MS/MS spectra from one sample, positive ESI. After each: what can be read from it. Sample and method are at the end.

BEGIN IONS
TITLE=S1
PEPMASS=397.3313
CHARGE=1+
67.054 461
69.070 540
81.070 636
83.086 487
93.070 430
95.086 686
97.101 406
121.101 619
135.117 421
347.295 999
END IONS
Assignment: Assigned ions: 347.295 C23H39O2+, 95.086 C7H11+, 81.070 C6H9+, 69.070 C5H9+. C24H45O4+; most likely C24H44O4 as [M+H]+. No structure assigned. Elutes at 547 s.

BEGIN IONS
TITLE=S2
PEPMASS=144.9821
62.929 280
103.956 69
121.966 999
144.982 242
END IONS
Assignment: Reads as inorganic or metal-containing ion. Elutes at 558 s.

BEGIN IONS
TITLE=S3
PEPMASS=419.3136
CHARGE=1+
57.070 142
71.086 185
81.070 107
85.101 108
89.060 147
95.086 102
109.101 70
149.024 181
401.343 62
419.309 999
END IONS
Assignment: By mass alone: 89.060 C4H9O2+, 85.101 C6H13+, 81.070 C6H9+, 71.086 C5H11+, 57.070 C4H9+. Commonly read as 89.060 (polyethylene glycol unit), though other structures fit. Elutes at 533 s.

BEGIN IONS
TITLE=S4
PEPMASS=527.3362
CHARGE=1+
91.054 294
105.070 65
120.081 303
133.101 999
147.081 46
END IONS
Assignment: By mass alone: 133.101 C10H13+, 120.081 C8H10N+, 105.070 C8H9+, 91.054 C7H7+. Commonly read as 120.081 (phenylalanine immonium), 91.054 (benzyl or tropylium), though other structures fit. Elutes at 527 s.

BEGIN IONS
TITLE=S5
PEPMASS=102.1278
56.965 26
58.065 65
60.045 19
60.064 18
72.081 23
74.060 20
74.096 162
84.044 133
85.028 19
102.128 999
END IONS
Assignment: Mass differences fit C2H4 to 74.096. Peaks explained: 74.096 C4H12N+, 58.065 C3H8N+. [M+H]+ of C6H15N, probably Triethylamine, CCN(CC)CC. Elutes at 553 s.
Ranked candidates for C6H15N [M+H]+: Triethylamine, CCN(CC)CC: 80% | not listed: 20%

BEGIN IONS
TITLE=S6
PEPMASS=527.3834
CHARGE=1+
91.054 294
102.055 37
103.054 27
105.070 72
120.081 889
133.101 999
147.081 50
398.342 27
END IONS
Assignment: By mass alone: 133.101 C10H13+, 120.081 C8H10N+, 105.070 C8H9+, 91.054 C7H7+. Commonly read as 120.081 (phenylalanine immonium), 91.054 (benzyl or tropylium), though other structures fit. Formula candidates: C32H51N2O4+ (100% of fragment height). Elutes at 534 s.

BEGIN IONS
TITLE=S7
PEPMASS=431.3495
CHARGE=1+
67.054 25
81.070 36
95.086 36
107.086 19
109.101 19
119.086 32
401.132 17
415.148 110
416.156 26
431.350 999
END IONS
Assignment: The ion is C26H48NaO3+. Another ion of the same compound would help confirm this. Elutes at 552 s.

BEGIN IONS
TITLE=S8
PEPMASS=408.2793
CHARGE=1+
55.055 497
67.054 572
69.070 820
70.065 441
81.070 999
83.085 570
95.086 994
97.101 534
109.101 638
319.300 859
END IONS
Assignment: By mass alone: 109.101 C8H13+, 95.086 C7H11+, 81.070 C6H9+, 69.070 C5H9+, 67.054 C5H7+. Elutes at 554 s.

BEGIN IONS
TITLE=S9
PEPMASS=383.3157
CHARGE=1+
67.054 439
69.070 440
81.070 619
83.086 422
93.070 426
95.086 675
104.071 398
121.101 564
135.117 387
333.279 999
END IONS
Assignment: Main product ions: 333.279 C22H37O2+, 95.086 C7H11+, 81.070 C6H9+. C23H43O4+; most likely C23H42O4 as [M+H]+. No structure assigned. Elutes at 526 s.

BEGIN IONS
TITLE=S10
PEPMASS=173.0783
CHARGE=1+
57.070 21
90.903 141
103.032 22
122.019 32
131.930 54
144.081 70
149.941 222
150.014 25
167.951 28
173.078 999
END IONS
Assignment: Tentative composition C6H14NaO4+. Elutes at 545 s.

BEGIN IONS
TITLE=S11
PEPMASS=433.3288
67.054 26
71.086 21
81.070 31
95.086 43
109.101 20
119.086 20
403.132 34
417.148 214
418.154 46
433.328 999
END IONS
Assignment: The ion is C25H46NaO4+. Another ion of the same compound would help confirm this. Elutes at 548 s.

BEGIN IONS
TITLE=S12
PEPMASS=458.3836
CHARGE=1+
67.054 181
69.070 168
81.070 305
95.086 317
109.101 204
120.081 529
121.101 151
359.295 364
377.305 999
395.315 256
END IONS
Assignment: Tentative composition C26H52NO5+. This scan alone may not settle the call. Elutes at 555 s.

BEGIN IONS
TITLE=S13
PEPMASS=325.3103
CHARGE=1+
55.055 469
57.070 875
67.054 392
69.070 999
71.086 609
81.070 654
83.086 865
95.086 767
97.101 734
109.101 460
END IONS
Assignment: Main product ions: 97.101 C7H13+, 95.086 C7H11+, 83.086 C6H11+, 81.070 C6H9+, 69.070 C5H9+, 57.070 C4H9+. Likely the lipid FA 21:1 (C21H40O2, [M+H]+). Elutes at 539 s.

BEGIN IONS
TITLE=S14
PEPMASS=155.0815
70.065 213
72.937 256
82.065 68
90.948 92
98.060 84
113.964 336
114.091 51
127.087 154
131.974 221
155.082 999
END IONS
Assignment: Mass differences fit CO to 127.087. Peaks explained: 127.087 C6H11N2O+, 98.060 C5H8NO+, 70.065 C4H8N+. The ion is C7H11N2O2+. Elutes at 527 s.

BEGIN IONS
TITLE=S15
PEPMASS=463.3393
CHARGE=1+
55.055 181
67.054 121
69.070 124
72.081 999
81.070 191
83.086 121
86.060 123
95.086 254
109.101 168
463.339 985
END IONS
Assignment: Tentative composition C26H48NaO5+. Another ion of the same compound would help confirm this. Elutes at 558 s.

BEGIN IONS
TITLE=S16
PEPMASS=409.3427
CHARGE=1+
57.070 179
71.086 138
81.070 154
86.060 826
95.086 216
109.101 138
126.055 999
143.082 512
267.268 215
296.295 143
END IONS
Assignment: Fragments: 143.082 C6H11N2O2+, 126.055 C6H8NO2+, 95.086 C7H11+, 86.060 C4H8NO+. C24H45N2O3+; most likely C24H44N2O3 as [M+H]+. No structure assigned. Elutes at 523 s.

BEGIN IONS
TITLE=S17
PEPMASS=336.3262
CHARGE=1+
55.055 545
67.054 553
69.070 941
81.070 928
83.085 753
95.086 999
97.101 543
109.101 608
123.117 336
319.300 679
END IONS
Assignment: Mass differences fit NH3 to 319.300. Fragment formulas: 95.086 C7H11+, 81.070 C6H9+, 69.070 C5H9+. A weak lead: FA 22:2 amide, C22H41NO, [M+H]+. Elutes at 537 s.

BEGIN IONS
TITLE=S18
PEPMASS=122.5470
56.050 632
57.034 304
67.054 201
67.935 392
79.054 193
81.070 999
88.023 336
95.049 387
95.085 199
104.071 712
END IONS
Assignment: No confident match or formula. Elutes at 525 s.

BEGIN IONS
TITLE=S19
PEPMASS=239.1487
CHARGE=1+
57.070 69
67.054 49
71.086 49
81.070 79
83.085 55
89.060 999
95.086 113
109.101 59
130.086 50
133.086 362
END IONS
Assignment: Main product ions: 133.086 C6H13O3+, 95.086 C7H11+, 89.060 C4H9O2+. [M+H]+ of C10H22O6, probably pentaethylene glycol, OCCOCCOCCOCCOCCO. Elutes at 531 s.
Ranked candidates for C10H22O6 [M+H]+: pentaethylene glycol, OCCOCCOCCOCCOCCO: 86% | not listed: 14%

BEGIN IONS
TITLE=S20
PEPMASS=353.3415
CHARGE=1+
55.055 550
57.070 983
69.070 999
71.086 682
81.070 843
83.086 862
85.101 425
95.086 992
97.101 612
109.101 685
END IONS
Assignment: Likely the lipid FA 23:1 (C23H44O2, [M+H]+). Elutes at 536 s.

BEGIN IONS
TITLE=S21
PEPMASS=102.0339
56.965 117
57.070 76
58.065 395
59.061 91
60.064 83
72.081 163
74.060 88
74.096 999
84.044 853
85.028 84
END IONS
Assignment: Unknown. Elutes at 555 s.

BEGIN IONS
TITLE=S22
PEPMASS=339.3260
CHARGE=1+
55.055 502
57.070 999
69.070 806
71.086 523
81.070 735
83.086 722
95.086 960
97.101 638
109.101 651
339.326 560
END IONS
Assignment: Fragments: 95.086 C7H11+, 81.070 C6H9+, 69.070 C5H9+, 57.070 C4H9+. Tentatively 8-hydroxydocosanoic acid, CCCCCCCCCCCCCCC(O)CCCCCCC(=O)O or a related isomer (C22H44O3, [M+H-H2O]+). Class: Fatty Acyls. Elutes at 541 s.

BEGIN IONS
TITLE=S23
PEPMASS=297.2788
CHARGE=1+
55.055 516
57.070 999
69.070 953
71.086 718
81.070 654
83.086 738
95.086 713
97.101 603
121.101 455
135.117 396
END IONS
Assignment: Assigned ions: 83.086 C6H11+, 69.070 C5H9+, 57.070 C4H9+. A weak lead: FA 18:1 methyl ester, C19H36O2, [M+H]+. Elutes at 539 s.

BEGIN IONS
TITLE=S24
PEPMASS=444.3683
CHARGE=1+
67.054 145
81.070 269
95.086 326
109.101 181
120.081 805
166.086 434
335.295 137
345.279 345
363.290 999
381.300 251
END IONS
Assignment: Tentative composition C25H50NO5+. Elutes at 535 s.

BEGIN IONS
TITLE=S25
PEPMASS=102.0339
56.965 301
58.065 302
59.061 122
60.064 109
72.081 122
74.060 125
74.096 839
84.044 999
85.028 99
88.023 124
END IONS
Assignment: No annotation. Elutes at 526 s.

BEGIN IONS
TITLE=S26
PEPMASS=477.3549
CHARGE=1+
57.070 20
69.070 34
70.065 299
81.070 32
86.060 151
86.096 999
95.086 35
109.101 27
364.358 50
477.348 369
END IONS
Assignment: By mass alone: 86.096 C5H12N+, 86.060 C4H8NO+, 70.065 C4H8N+. Commonly read as 86.096 (leucine or isoleucine immonium), 70.065 (proline immonium), though other structures fit. Elutes at 561 s.

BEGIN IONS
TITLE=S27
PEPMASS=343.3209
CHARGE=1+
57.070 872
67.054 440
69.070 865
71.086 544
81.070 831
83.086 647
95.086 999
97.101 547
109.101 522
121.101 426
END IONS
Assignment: Main product ions: 95.086 C7H11+, 57.070 C4H9+. C21H43O3+; most likely C21H42O3 as [M+H]+. No structure assigned. Elutes at 533 s.
Ranked candidates for C21H42O3 [M+H]+: methyl 14-hydroxyicosanoate, CCCCCCC(O)CCCCCCCCCCCCC(=O)OC: 10% | methyl 11-hydroxyicosanoate, CCCCCCCCCC(O)CCCCCCCCCC(=O)OC: 7% | methyl 15-hydroxyicosanoate, CCCCCC(O)CCCCCCCCCCCCCC(=O)OC: 5% | methyl 12-hydroxyicosanoate, CCCCCCCCC(O)CCCCCCCCCCC(=O)OC: 4% | Methyl 20-hydroxyeicosanoate, COC(=O)CCCCCCCCCCCCCCCCCCCO: 4% | not listed: 70%

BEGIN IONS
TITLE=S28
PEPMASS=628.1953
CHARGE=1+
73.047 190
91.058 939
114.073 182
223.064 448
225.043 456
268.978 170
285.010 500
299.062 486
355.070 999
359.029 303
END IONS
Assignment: Reads as siloxane background ion. Elutes at 556 s.

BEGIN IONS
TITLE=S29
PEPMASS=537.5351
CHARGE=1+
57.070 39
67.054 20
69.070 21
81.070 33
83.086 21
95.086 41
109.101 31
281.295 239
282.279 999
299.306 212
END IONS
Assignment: Fragment formulas: 299.306 C18H39N2O+, 282.279 C18H36NO+, 281.295 C18H37N2+, 95.086 C7H11+. [M+H]+ of C34H68N2O2; probably N-[2-(hexadecanoylamino)ethyl]hexadecanamide, CCCCCCCCCCCCCCCC(=O)NCCNC(=O)CCCCCCCCCCCCCCC or a near isomer. Elutes at 563 s.
Ranked candidates for C34H68N2O2 [M+H]+: N-[2-(hexadecanoylamino)ethyl]hexadecanamide, CCCCCCCCCCCCCCCC(=O)NCCNC(=O)CCCCCCCCCCCCCCC: 71% | 2-hexyl-N-[2-(2-hexyldecanoylamino)ethyl]decanamide, CCCCCCCCC(CCCCCC)C(=O)NCCNC(=O)C(CCCCCC)CCCCCCCC: 4% | not listed: 25%

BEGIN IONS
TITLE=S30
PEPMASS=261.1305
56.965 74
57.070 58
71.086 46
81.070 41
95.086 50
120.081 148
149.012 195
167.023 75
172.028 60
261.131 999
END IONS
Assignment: By mass alone: 120.081 C8H10N+, 95.086 C7H11+, 81.070 C6H9+, 71.086 C5H11+, 57.070 C4H9+. Commonly read as 120.081 (phenylalanine immonium), though other structures fit. Elutes at 527 s.

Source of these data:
Source given for the study: community of bacterial strains
Instrument: Q Exactive Plus
Run details: material: bacterial culture ethyl acetate extract; medium: marine broth; extract: ethyl acetate; setting: sponge outer cup; method: Q Exactive Plus, C18, positive mode
Project: 18 Bacterial Strains Cliona Patera 03092020
Keywords: bacteria, marine, cliona patera
